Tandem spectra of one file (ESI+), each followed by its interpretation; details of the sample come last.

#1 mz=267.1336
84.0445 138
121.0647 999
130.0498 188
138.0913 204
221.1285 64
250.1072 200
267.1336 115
[M+H]+ of C13H18N2O4, probably gamma-glutamyltyramine, NC(CCC(=O)NCCc1ccc(O)cc1)C(=O)O. Likely class: Carboxylic acids and derivatives. Confidence 0.72. It comes off at 0.6 min.
Annotated peaks: 267.1336: precursor; 250.1072: C13H16NO4+ (loss of NH3); 221.1285: C12H17N2O2+ (loss of CH2O2); 138.0913: C8H12NO+ (loss of C5H7NO3); 130.0498: C5H8NO3+ (loss of C8H11NO); 121.0647: C8H9O+ (loss of C5H10N2O3); 84.0445: C4H6NO+ (loss of C9H13NO3)
Chance of each structure for C13H18N2O4 [M+H]+: gamma-glutamyltyramine, NC(CCC(=O)NCCc1ccc(O)cc1)C(=O)O 72%; NC(=O)CCC(NCCc1ccc(O)cc1)C(=O)O 3%; none of these 25%

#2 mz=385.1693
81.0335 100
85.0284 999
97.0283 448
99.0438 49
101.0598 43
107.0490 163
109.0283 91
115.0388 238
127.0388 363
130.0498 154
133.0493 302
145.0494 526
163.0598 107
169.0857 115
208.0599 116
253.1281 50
Ion C15H29O11+, likely [M+H]+ of C15H28O11; structure open. Confidence 0.73. It comes off at 0.5 min.
Annotated peaks: 253.1281: C10H21O7+ (loss of C5H8O4); 169.0857: C9H13O3+; 163.0598: C6H11O5+; 145.0494: C6H9O4+; 133.0493: C5H9O4+; 127.0388: C6H7O3+; 115.0388: C5H7O3+; 109.0283: C6H5O2+; 107.0490: C7H7O+; 101.0598: C5H9O2+; 99.0438: C5H7O2+; 97.0283: C5H5O2+; 85.0284: C4H5O2+; 81.0335: C5H5O+

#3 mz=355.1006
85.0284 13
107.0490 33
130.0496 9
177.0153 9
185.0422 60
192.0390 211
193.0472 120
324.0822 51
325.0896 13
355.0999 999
[M+Na]+ of C14H20O9; a weak lead is Leonuriside A, COc1cc(O)cc(OC)c1OC1OC(CO)C(O)C(O)C1O or something close to it. Confidence 0.52. It comes off at 0.6 min.
Annotated peaks: 355.0999: precursor; 325.0896: C13H18NaO8+ (loss of CH2O); 324.0822: C13H17NaO8+•; 193.0472: C8H10NaO4+ (loss of C6H10O5); 192.0390: C8H9NaO4+•; 185.0422: C6H10NaO5+ (loss of C8H10O4); 177.0153: C7H6NaO4+ (loss of C7H14O5); 107.0490: C7H7O+; 85.0284: C4H5O2+
Chance of each structure for C14H20O9 [M+Na]+: Leonuriside A, COc1cc(O)cc(OC)c1OC1OC(CO)C(O)C(O)C1O 32%; Koaburaside, COc1cc(OC2OC(CO)C(O)C(O)C2O)cc(OC)c1O 16%; none of these 52%

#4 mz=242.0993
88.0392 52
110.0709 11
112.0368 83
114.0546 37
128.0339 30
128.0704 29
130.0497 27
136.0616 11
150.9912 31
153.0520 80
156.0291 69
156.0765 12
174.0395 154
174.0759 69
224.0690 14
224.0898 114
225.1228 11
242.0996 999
Composition C9H17NNaO5+; not identified further. Confidence 0.97. It comes off at 0.6 min.
Annotated peaks: 242.0996: precursor; 224.0898: C9H15NNaO4+ (loss of H2O); 174.0759: C7H12NO4+ (loss of C2H5NaO); 153.0520: C6H10NaO3+ (loss of C3H7NO2); 130.0497: C5H8NO3+ (loss of C4H9NaO2); 128.0704: C6H10NO2+ (loss of C3H7NaO3); 128.0339: C5H6NO3+ (loss of C4H11NaO2); 114.0546: C5H8NO2+ (loss of C4H9NaO3); 112.0368: C3H7NNaO2+ (loss of C6H10O3); 88.0392: C3H6NO2+ (loss of C6H11NaO3)

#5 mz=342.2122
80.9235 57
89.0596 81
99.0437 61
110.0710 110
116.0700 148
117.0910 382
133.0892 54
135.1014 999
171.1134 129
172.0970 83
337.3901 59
Best ion formula, uncertain: C14H32NO8+. This spectrum alone may not be enough to confirm it. Confidence 0.65. It comes off at 0.6 min.
Annotated peaks: 172.0970: C8H14NO3+ (loss of C6H18O5); 135.1014: C6H15O3+; 117.0910: C6H13O2+; 99.0437: C5H7O2+; 89.0596: C4H9O2+

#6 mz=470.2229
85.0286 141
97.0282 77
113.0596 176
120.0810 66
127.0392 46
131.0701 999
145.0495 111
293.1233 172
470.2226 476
Ion C19H36NO12+, likely [M+NH4]+ of C19H32O12; structure open. Confidence 0.72. It comes off at 0.6 min.
Annotated peaks: 470.2226: precursor; 293.1233: C12H21O8+ (loss of C7H15NO4); 145.0495: C6H9O4+; 131.0701: C6H11O3+; 127.0392: C6H7O3+; 113.0596: C6H9O2+; 97.0282: C5H5O2+; 85.0286: C4H5O2+

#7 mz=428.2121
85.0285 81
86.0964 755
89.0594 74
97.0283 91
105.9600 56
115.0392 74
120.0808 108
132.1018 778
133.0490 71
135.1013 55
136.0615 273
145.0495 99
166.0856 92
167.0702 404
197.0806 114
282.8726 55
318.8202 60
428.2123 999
Low-mass fragments fit 135.1013 C6H15O3+, 132.1018 C6H14NO2+, 120.0808 C8H10N+, 115.0392 C5H7O3+, 97.0283 C5H5O2+, 89.0594 C4H9O2+, 86.0964 C5H12N+, 85.0285 C4H5O2+. Commonly read as 86.0964 (leucine or isoleucine immonium), though other structures fit. No formula scored well. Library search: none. It comes off at 0.5 min.

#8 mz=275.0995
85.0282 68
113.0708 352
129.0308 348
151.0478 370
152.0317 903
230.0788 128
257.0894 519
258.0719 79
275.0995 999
Best ion formula, uncertain: C12H16N2NaO4+. Confidence 0.54. It comes off at 0.6 min.
Annotated peaks: 275.0995: precursor; 257.0894: C12H14N2NaO3+ (loss of H2O); 230.0788: C11H13NNaO3+ (loss of CH3NO); 152.0317: C5H7NNaO3+ (loss of C7H9NO); 151.0478: C5H8N2NaO2+ (loss of C7H8O2); 129.0308: C7H6NaO+ (loss of C5H10N2O3); 113.0708: C5H9N2O+ (loss of C7H7NaO3); 85.0282: C4H5O2+ (loss of C8H11N2NaO2)
Chance of each structure for C12H16N2O4 [M+Na]+: NC(CCC(=O)NCc1ccccc1O)C(=O)O 21%; NC(CCC(=O)NCc1ccc(O)cc1)C(=O)O 10%; none of these 69%

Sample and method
Sample origin: Cucumis melo and Bacillus subtilis
Mass spectrometer: Q Exactive
Preparation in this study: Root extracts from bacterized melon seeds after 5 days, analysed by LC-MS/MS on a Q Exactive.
Genotype: pks knockout
Material: seed root
Setting: root position: inicio
Time: 5 days
Study: Bacterized roots 3
Repository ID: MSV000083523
